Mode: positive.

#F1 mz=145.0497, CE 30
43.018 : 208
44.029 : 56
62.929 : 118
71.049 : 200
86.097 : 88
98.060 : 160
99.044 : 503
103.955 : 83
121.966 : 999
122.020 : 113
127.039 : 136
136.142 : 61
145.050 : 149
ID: Ion formula C6H9O4+; adduct and structure open. Some main peaks are unassigned, so the spectrum may be mixed. The spectrum may be mixed. Eluted at 2.0 min.

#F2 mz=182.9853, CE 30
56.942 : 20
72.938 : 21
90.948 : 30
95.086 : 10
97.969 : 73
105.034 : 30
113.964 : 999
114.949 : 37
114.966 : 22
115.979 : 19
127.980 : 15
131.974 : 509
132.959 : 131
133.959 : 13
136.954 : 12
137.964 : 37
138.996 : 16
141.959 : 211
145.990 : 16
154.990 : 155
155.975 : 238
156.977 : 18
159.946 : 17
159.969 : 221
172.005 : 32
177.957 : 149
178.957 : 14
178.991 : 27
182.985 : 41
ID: Likely inorganic or metal-containing ion. Eluted at 2.0 min.

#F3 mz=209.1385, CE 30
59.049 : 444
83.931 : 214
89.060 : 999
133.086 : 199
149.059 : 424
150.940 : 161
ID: [M+H]+ of C9H20O5; best candidate, uncertain: COCCOCCOCCOCCO. Likely class: Organooxygen compounds. Eluted at 2.0 min.
Peak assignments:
  59.049 C3H7O+
  89.060 C4H9O2+
  133.086 C6H13O3+
Possible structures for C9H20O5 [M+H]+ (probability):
  COCCOCCOCCOCCO, p=0.56
  3-[2-[2-(2-hydroxyethoxy)ethoxy]ethoxy]propan-1-ol, OCCCOCCOCCOCCO (in silico), p=0.06
  none of these, p=0.38

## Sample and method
MS platform: Thermo Orbitrap Exploris 120
Group: thermophile
Method: positive ion mode
Treatment: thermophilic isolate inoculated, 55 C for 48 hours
Strain: isolate CR2
Material: sterilized milk culture
Sample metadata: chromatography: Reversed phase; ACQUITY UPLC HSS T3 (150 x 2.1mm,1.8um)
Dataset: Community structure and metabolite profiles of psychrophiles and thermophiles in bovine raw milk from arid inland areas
